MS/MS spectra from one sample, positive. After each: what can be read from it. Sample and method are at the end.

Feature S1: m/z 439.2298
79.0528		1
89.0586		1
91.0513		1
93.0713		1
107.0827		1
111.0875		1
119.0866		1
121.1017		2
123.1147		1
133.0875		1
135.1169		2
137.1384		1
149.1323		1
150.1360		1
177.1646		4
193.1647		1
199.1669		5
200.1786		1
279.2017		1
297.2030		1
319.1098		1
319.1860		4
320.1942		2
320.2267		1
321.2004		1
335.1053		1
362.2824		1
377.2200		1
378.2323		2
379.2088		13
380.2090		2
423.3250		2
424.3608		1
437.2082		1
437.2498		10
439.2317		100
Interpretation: Ion formula C21H36NaO8+; adduct and structure open. A better scan would help confirm this. RT 5.8 min.

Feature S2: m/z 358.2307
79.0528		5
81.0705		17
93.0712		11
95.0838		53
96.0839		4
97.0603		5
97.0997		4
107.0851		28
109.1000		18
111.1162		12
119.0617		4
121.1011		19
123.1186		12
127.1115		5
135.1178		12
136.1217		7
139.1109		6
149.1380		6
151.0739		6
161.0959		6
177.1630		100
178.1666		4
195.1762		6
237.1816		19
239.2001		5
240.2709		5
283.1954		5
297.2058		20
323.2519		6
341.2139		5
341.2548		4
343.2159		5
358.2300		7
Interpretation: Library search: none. No formula scored well. Fragments with one fitting formula: 121.1011 C9H13+, 111.1162 C8H15+, 107.0851 C8H11+, 81.0705 C6H9+. RT 5.8 min.

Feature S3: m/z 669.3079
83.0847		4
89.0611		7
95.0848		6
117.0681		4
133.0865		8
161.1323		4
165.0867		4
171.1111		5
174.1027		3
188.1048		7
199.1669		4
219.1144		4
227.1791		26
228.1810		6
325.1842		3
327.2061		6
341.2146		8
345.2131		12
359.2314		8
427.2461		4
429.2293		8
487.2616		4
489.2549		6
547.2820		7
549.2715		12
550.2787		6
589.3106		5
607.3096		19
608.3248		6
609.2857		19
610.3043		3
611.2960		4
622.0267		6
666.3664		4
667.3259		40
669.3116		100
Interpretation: Peaks explained: 607.3096 C30H48NaO11+, 549.2715 C29H41O10+, 227.1791 C17H23+. Tentative composition C31H50NaO14+. Confidence 0.71. RT 5.8 min.

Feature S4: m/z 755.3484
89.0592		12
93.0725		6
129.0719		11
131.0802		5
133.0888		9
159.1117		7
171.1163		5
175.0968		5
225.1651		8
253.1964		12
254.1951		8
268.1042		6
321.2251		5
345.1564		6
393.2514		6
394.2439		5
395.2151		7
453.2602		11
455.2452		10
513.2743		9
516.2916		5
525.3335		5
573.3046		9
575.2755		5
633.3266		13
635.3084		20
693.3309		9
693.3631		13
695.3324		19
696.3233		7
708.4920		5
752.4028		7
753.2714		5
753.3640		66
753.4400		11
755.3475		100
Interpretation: Tentative composition C35H56NaO16+. Another ion of the same compound would help confirm this. RT 5.8 min.

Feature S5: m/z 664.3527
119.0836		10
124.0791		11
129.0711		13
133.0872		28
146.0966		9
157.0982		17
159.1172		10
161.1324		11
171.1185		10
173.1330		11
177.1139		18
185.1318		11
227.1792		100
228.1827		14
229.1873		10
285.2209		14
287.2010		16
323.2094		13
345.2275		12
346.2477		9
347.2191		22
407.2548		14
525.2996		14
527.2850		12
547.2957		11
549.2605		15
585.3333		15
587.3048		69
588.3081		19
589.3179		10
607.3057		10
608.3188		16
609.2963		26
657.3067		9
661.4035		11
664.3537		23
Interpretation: Tentative composition C31H54NO14+. Another ion of the same compound would help confirm this. Confidence 0.77. RT 5.8 min.

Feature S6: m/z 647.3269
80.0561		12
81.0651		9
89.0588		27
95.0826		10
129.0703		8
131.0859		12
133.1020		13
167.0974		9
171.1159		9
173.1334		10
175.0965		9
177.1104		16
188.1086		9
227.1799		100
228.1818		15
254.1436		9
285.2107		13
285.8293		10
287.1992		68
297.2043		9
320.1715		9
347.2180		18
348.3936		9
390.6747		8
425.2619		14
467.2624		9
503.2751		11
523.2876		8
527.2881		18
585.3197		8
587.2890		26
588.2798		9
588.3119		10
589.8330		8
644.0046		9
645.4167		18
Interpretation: Tentative composition C31H51O14+. Another ion of the same compound would help confirm this. Confidence 0.72. RT 5.8 min.

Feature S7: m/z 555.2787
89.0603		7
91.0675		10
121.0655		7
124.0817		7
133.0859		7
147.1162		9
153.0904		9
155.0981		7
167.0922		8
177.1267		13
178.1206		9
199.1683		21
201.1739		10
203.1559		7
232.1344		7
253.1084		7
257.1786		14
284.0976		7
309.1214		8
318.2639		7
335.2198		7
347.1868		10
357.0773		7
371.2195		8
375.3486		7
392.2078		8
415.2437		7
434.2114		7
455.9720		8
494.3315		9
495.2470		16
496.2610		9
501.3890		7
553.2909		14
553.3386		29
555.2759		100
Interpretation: Tentative composition C26H44NaO11+. A better scan would help confirm this. RT 5.8 min.

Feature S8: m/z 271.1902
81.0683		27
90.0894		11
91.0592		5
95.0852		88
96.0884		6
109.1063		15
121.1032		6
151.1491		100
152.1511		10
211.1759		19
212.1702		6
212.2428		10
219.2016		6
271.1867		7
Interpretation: Tentative composition C15H27O4+. A better scan would help confirm this. RT 5.8 min.

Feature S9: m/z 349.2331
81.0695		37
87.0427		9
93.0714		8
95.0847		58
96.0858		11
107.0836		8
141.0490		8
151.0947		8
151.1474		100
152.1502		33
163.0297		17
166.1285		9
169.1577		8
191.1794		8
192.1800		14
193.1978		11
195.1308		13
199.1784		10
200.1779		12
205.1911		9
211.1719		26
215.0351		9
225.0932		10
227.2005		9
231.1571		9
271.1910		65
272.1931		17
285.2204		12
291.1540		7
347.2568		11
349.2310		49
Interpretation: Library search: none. Ranked ion formulas (unconfirmed): C16H33N2O6+ (score 0.26, explains 47%). Fragments with one fitting formula: 151.1474 C11H19+, 95.0847 C7H11+, 81.0695 C6H9+. RT 5.8 min.

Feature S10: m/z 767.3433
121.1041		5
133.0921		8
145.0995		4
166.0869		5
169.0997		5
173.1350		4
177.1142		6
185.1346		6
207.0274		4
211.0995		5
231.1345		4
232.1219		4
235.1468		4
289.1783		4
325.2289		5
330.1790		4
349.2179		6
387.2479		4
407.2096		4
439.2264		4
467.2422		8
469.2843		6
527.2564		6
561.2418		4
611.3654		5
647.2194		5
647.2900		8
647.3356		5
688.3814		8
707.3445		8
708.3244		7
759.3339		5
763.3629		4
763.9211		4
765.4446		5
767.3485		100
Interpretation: Tentative composition C36H56NaO16+. A better scan would help confirm this. RT 5.8 min.

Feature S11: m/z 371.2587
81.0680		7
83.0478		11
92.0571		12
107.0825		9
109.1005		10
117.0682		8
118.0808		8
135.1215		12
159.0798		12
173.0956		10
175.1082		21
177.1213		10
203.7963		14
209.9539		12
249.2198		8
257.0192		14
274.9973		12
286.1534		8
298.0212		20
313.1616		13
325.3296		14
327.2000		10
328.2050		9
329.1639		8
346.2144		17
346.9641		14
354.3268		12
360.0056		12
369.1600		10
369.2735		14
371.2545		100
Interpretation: Ion formula C24H35O3+; adduct and structure open. A better scan would help confirm this. RT 5.8 min.

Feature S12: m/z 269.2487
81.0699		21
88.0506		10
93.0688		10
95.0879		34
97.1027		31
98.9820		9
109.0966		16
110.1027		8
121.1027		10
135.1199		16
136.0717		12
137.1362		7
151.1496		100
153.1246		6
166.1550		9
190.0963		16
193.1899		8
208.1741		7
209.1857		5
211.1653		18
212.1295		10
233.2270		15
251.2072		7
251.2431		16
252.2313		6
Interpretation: Ion formula C17H33O2+; adduct and structure open. A better scan would help confirm this. Much of the strong signal is not assigned to this ion. RT 5.9 min.

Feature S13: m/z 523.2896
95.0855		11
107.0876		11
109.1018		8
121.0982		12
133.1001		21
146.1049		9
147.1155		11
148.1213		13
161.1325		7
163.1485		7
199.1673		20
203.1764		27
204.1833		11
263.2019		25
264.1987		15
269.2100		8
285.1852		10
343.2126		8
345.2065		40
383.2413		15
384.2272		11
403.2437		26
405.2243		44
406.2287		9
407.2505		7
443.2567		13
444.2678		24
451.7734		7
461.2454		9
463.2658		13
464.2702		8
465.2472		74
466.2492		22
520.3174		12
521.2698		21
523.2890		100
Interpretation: Assigned ions: 403.2437 C22H36NaO5+, 147.1155 C11H15+. Ion C26H44NaO9+, likely [M+Na]+ of C26H44O9; structure open. RT 5.9 min.

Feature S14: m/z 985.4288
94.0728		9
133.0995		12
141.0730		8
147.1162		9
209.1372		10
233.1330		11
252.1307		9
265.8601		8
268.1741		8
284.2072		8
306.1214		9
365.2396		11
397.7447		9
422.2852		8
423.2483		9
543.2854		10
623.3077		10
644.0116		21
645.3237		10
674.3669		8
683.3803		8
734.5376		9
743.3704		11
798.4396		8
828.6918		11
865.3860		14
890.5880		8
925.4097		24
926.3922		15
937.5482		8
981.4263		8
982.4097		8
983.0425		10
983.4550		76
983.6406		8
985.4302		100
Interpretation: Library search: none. No formula scored well. Mass differences fit C2H4O2 to 925.4097. Fragments with one fitting formula: 147.1162 C11H15+. RT 5.9 min.

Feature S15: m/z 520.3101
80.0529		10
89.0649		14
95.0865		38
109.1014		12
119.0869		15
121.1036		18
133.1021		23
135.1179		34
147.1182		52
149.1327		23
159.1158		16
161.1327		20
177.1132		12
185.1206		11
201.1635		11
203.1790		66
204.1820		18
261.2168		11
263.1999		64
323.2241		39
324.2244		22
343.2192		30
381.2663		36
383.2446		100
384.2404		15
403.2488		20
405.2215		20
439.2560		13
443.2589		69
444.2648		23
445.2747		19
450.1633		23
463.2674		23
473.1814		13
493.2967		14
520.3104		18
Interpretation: Ion formula C25H46NO10+; adduct and structure open. A better scan would help confirm this. RT 5.9 min.

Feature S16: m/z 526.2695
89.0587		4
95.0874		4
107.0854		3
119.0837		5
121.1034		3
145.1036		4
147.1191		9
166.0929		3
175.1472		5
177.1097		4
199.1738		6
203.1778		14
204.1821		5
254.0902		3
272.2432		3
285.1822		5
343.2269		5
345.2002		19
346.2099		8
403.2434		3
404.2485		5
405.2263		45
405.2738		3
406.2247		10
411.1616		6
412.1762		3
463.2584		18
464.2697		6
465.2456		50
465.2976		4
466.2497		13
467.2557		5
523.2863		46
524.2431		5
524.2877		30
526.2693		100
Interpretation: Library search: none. No formula scored well. Fragments with one fitting formula: 107.0854 C8H11+, 89.0587 C4H9O2+. RT 5.9 min.

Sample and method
Organism or sample type: Homo sapiens
Mass spectrometer: maXis
Study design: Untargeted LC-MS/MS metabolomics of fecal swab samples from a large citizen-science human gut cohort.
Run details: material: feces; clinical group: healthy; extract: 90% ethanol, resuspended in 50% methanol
Data set: AmericanGut3K dataset
MassIVE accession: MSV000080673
